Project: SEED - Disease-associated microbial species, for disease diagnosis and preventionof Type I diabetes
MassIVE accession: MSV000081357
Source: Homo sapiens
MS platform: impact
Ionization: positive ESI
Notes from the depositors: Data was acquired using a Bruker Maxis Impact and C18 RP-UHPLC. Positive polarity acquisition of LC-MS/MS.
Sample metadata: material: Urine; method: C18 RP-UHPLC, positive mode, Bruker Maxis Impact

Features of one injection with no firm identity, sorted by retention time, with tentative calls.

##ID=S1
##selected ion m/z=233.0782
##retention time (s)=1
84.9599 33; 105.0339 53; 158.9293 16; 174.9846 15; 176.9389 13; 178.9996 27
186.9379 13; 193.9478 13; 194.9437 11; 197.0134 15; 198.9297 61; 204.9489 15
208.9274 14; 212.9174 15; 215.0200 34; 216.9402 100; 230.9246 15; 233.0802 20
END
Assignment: Likely inorganic or metal-containing ion. This scan alone may not settle the call.

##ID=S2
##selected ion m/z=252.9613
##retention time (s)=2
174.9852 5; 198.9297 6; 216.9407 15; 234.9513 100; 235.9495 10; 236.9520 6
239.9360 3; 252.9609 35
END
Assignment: Likely inorganic or metal-containing ion.

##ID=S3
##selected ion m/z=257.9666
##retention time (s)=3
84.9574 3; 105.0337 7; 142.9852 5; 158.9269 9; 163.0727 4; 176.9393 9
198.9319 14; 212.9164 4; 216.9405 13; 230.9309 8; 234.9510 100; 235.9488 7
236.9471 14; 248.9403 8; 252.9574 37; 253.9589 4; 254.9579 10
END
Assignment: Likely inorganic or metal-containing ion.

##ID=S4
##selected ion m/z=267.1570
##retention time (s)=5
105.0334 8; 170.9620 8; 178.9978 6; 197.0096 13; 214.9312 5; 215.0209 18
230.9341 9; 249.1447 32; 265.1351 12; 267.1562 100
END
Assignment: Ion formula C13H24NaO4+; adduct and structure open. This scan alone may not settle the call.

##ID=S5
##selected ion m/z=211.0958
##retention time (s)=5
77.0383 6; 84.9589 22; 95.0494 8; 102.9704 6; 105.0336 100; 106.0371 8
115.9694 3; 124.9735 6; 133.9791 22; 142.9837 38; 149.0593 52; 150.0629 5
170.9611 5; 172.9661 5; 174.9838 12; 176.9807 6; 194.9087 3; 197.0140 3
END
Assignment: [M+H]+ of C11H14O4, probably 2-(2-Hydroxyethoxy)ethyl benzoate, O=C(OCCOCCO)c1ccccc1.
Assigned peaks: m/z 77.0383 C6H5+ phenyl | m/z 95.0494 C6H7O+ | m/z 105.0336 C7H5O+ benzoyl | m/z 149.0593 C9H9O2+ (piece *CCOC(=O)c1ccccc1)
Structure candidates for C11H14O4 [M+H]+, most likely first: 2-(2-Hydroxyethoxy)ethyl benzoate, O=C(OCCOCCO)c1ccccc1: 0.73 | other: 0.27

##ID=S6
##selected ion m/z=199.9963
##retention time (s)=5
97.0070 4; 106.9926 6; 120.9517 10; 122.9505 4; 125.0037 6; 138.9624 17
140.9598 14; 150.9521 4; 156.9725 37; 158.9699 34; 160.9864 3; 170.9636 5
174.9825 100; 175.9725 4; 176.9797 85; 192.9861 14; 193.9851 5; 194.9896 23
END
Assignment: Likely inorganic or metal-containing ion.

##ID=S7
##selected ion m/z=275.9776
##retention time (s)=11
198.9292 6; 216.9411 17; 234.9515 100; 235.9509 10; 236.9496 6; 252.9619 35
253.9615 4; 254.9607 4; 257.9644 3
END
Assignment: Likely inorganic or metal-containing ion.

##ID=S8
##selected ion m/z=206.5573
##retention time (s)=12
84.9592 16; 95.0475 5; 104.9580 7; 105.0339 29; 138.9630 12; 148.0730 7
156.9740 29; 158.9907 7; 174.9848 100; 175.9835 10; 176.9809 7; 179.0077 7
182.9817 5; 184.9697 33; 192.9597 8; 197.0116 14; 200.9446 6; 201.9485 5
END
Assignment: Likely inorganic or metal-containing ion.

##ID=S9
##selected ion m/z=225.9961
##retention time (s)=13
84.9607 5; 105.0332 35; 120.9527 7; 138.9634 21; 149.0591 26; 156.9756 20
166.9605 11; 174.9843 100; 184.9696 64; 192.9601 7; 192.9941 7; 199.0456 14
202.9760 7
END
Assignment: Likely metal adduct ion.

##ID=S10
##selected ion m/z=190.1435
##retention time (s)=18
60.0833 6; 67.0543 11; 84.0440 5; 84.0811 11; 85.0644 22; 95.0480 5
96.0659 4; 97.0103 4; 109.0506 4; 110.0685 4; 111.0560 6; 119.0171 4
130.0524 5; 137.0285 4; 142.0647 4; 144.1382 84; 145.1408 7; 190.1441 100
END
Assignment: C9H20NO3+; most likely C9H19NO3 as [M+H]+. No structure assigned.
Assigned peaks: m/z 67.0543 C5H7+ | m/z 84.0440 C4H6NO+ | m/z 84.0811 C5H10N+ | m/z 85.0644 C5H9O+ | m/z 95.0480 C6H7O+ loss of C3H13NO2 | m/z 144.1382 C8H18NO+ loss of CH2O2 | m/z 190.1441 C9H20NO3+ (precursor)

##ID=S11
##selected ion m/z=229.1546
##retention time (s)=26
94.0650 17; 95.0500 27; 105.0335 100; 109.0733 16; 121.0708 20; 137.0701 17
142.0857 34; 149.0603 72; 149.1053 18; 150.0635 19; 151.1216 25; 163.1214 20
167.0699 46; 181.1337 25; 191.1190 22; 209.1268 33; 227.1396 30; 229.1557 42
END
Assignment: Tentative composition C11H21N2O3+. This scan alone may not settle the call.
Assigned peaks: m/z 94.0650 C6H8N+ | m/z 95.0500 C6H7O+ | m/z 105.0335 C7H5O+ | m/z 142.0857 C7H12NO2+ loss of C4H9NO | m/z 151.1216 C9H15N2+ loss of C2H6O3 | m/z 163.1214 C10H15N2+ loss of CH6O3 | m/z 181.1337 C10H17N2O+ loss of CH4O2 | m/z 229.1557 C11H21N2O3+ (precursor)

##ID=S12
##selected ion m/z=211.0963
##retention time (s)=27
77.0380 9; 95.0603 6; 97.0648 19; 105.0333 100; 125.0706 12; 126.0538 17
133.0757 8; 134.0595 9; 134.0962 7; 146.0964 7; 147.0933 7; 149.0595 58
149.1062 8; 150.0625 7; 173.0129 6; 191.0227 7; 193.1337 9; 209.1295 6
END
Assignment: C11H15O4+; most likely C11H14O4 as [M+H]+. No structure assigned.
Assigned peaks: m/z 77.0380 C6H5+ | m/z 97.0648 C6H9O+ | m/z 105.0333 C7H5O+ | m/z 149.0595 C9H9O2+ loss of C2H6O2
Structure candidates for C11H14O4 [M+H]+, most likely first: 2-(2-Hydroxyethoxy)ethyl benzoate, O=C(OCCOCCO)c1ccccc1: 0.39 | 2-(1-hydroxyethoxy)ethyl benzoate, CC(O)OCCOC(=O)c1ccccc1: 0.04 | 2-(methoxymethoxy)ethyl benzoate, COCOCCOC(=O)c1ccccc1: 0.04 | other: 0.53

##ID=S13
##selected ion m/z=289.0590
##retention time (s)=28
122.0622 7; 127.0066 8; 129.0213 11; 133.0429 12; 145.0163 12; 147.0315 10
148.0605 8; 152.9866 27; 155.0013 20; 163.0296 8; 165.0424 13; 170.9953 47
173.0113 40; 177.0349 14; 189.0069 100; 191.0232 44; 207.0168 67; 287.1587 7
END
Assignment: Likely metal adduct ion.

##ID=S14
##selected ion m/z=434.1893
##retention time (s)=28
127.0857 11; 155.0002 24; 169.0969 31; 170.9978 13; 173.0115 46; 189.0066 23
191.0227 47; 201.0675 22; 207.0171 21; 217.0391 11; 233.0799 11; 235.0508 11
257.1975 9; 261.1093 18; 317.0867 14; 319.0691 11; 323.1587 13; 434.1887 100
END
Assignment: C17H32N5O4S2+; most likely C17H31N5O4S2 as [M+H]+. No structure assigned. This scan alone may not settle the call.
Assigned peaks: m/z 127.0857 C6H11N2O+ | m/z 169.0969 C8H13N2O2+ | m/z 170.9978 C4H3N4O2S+ | m/z 173.0115 C4H5N4O2S+ | m/z 189.0066 C4H5N4O3S+ | m/z 257.1975 C12H25N4O2+ | m/z 261.1093 C11H21N2OS2+ | m/z 323.1587 C12H27N4O2S2+ | m/z 434.1887 C17H32N5O4S2+ (precursor)

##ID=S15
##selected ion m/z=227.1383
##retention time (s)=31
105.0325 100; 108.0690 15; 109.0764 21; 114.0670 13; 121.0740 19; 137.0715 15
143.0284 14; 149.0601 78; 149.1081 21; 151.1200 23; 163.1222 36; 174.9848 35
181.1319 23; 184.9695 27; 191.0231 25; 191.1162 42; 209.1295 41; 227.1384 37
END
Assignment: Tentative composition C11H19N2O3+. This scan alone may not settle the call.
Assigned peaks: m/z 105.0325 C7H5O+ | m/z 109.0764 C6H9N2+ | m/z 137.0715 C7H9N2O+ loss of C4H10O2 | m/z 149.0601 C9H9O2+ loss of C2H10N2O | m/z 149.1081 C9H13N2+ loss of C2H6O3 | m/z 163.1222 C10H15N2+ loss of CH2O2 + H2O | m/z 181.1319 C10H17N2O+ loss of CH2O2 | m/z 191.1162 C11H15N2O+ loss of 2 H2O | m/z 209.1295 C11H17N2O2+ loss of H2O | m/z 227.1384 C11H19N2O3+ (precursor)

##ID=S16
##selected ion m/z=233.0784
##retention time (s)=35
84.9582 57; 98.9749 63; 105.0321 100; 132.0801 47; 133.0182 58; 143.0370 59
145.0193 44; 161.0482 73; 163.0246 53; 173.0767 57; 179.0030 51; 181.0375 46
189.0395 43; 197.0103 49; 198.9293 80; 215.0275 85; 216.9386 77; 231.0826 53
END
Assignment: Tentative composition C11H14NaO4+. This ion alone may not settle the call. Some main peaks are unassigned, so the spectrum may be mixed.

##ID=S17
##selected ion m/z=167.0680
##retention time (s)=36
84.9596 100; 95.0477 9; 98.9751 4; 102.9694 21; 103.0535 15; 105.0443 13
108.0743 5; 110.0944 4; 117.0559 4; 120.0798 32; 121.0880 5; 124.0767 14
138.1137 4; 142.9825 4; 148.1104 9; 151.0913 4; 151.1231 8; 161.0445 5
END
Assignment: Likely inorganic or metal-containing ion. This scan alone may not settle the call.

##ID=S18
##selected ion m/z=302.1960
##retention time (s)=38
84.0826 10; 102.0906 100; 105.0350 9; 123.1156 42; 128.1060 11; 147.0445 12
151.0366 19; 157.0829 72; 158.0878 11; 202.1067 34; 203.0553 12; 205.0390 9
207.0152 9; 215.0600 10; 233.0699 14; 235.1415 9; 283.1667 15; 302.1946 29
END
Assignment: A weak lead: CAR 8:1;O, C15H27NO5, [M+H]+. This scan alone may not settle the call.
Assigned peaks: m/z 84.0826 C5H10N+ | m/z 102.0906 C5H12NO+ | m/z 105.0350 C7H5O+ | m/z 123.1156 C9H15+ | m/z 128.1060 C7H14NO+ | m/z 147.0445 C9H7O2+ | m/z 202.1067 C9H16NO4+ | m/z 302.1946 C15H28NO5+ (precursor)

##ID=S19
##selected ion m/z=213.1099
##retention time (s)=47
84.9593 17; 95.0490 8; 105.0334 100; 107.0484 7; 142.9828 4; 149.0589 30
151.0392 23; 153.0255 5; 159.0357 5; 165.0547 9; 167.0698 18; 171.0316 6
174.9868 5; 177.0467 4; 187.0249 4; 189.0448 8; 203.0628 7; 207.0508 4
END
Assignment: Ranked ion formulas (unconfirmed): C11H17O4+ (score 0.17, explains 52%).

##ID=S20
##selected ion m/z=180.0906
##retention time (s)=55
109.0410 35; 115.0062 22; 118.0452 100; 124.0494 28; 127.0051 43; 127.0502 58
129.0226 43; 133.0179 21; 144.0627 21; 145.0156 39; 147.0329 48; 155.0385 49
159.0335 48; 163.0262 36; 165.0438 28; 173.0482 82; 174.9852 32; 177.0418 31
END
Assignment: Probably not a sample metabolite as such: calcium adduct ion, CaC5H18NO3+.

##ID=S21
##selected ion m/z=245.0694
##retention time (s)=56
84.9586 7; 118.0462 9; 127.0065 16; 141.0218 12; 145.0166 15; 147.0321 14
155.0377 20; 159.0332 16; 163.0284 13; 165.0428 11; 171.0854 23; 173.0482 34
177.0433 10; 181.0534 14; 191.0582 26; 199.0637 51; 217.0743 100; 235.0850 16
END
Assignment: Likely metal adduct ion. This scan alone may not settle the call.

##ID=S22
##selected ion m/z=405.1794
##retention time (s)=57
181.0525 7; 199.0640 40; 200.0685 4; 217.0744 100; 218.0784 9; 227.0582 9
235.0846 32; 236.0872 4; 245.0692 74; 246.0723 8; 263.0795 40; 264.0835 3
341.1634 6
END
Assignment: Ranked ion formulas (unconfirmed): C19H25N4O6+ (score 0.09, explains 100%).

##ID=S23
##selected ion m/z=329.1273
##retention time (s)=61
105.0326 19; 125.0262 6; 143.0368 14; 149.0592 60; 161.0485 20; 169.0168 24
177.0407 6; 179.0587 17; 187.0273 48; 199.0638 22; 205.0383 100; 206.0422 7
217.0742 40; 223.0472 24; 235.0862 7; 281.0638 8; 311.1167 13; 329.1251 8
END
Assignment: Likely metal adduct ion.

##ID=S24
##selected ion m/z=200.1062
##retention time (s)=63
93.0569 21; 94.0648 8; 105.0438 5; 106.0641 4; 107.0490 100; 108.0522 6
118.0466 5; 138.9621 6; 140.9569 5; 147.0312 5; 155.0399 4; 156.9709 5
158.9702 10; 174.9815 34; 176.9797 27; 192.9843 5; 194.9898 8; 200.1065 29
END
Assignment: C13H14NO+; most likely C13H13NO as [M+H]+. No structure assigned.
Assigned peaks: m/z 94.0648 C6H8N+ | m/z 106.0641 C7H8N+ loss of C6H6O | m/z 107.0490 C7H7O+ loss of C6H7N | m/z 200.1065 C13H14NO+ (precursor)
Structure candidates for C13H13NO [M+H]+, most likely first: 4-(2-pyridin-2-ylethyl)phenol, Oc1ccc(CCc2ccccn2)cc1: 0.15 | other: 0.85

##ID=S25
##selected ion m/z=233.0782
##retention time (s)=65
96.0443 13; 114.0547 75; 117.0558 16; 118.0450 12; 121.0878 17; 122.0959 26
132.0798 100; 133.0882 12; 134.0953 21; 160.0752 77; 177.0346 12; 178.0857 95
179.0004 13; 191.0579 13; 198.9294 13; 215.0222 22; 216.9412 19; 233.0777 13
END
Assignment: Tentative composition C11H14NaO4+. This ion alone may not settle the call. Some main peaks are unassigned, so the spectrum may be mixed.
